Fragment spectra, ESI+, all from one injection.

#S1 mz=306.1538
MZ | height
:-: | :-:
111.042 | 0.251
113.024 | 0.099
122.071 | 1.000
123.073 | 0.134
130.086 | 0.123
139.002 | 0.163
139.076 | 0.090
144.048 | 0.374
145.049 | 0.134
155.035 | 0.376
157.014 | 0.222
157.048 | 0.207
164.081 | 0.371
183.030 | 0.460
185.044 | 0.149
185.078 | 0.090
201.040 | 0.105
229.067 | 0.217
Tentative composition C13H24NO7+. A better scan would help confirm this. Observed at 38 s.

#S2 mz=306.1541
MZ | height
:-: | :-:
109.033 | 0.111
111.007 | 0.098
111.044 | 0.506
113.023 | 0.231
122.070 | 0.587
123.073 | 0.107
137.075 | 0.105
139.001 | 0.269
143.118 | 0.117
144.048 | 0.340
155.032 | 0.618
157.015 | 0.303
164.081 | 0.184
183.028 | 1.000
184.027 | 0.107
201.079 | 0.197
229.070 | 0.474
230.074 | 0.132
Peaks explained: 229.070 C10H13O6+, 113.023 C5H5O3+, 111.044 C6H7O2+, 111.007 C5H3O3+. Tentative composition C13H24NO7+. Much of the strong signal is not assigned to this ion. Observed at 39 s.

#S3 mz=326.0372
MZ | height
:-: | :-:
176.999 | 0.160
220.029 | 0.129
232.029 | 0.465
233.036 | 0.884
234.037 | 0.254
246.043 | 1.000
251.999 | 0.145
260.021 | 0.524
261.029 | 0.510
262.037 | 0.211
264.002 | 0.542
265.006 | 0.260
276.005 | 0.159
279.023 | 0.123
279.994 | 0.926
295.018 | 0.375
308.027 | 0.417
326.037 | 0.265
Assigned ions: 279.994 C9H6N5O2S2+, 262.037 C10H8N5O2S+, 246.043 C10H8N5OS+. [M+H]+ of C11H11N5O3S2, probably Urothion, CSc1c(C(O)CO)sc2nc3nc(N)[nH]c(=O)c3nc12. Observed at 100 s.
Structure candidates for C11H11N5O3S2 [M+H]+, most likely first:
0.77 Urothion, CSc1c(C(O)CO)sc2nc3nc(N)[nH]c(=O)c3nc12
0.23 none of these

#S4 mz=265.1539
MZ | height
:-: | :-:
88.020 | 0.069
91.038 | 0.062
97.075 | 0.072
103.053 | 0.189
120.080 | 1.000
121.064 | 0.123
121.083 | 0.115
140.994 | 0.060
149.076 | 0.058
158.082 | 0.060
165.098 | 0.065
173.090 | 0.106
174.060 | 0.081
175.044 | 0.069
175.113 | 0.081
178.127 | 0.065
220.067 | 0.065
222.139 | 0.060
Peaks explained: 121.064 C8H9O+, 120.080 C8H10N+, 103.053 C8H7+. Likely formula C14H20N2O3 ([M+H]+, ion C14H21N2O3+). Likely class: Carboxylic acids and derivatives. Observed at 102 s.

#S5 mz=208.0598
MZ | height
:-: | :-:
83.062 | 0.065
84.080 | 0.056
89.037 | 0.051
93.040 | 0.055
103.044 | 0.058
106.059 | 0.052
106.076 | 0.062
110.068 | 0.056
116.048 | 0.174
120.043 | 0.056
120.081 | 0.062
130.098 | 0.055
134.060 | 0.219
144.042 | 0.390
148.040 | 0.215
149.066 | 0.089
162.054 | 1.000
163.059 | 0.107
The ion is C10H10NO4+. A better scan would help confirm this. Observed at 104 s.
Structure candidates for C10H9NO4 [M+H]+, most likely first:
0.07 JS-1, O=C(O)C1Cc2cc(O)c(O)cc2C=N1
0.04 2-methyl-5,6-dioxo-1,3-dihydroindole-2-carboxylic acid, CC1(C(=O)O)CC2=CC(=O)C(=O)C=C2N1
0.89 none of these

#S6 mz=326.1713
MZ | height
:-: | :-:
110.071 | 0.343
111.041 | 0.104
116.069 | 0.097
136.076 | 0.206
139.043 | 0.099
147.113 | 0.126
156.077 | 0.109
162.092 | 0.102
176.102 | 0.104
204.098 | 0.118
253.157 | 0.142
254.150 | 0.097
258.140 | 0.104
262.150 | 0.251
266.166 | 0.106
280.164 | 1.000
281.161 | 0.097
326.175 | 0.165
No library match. Formula candidates: C15H24N3O5+ (48% of fragment height). Losses from the precursor: CH2O2 to 280.164. Small ions: 110.071 C5H8N3+. Possible markers: 110.071 (histidine immonium). Observed at 107 s.

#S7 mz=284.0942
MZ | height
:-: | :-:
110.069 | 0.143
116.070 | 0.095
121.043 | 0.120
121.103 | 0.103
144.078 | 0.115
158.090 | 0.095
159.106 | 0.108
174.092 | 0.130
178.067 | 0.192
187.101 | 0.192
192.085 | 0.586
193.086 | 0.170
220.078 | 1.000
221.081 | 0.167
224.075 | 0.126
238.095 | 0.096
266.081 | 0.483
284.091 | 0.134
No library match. No confident formula. Losses from the precursor: CH2O2 + H2O to 220.078. Small ions: 116.070 C5H10NO2+. Observed at 109 s.

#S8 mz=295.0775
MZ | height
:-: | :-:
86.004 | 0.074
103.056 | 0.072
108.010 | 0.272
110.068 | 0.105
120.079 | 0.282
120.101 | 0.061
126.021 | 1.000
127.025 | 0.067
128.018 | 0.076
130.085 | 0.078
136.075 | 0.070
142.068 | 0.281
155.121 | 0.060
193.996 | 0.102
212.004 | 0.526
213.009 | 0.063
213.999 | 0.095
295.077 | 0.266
Likely formula C10H18N2O4S2 ([M+H]+, ion C10H19N2O4S2+). A better scan would help confirm this. Observed at 111 s.
Structure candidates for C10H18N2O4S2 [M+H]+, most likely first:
0.34 CCC(C)C1=NC(C(=O)NCCS(=O)(=O)O)CS1
0.66 none of these

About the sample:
Species: Mus musculus
Instrument: impact
Study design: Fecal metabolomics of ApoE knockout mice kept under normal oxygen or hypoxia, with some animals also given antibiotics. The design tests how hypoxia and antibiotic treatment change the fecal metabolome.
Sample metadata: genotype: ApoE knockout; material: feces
Study: ApoE-Knockout Mice Hypoxia Antibiotics
Keywords: Fecal, Mouse, Hypoxia
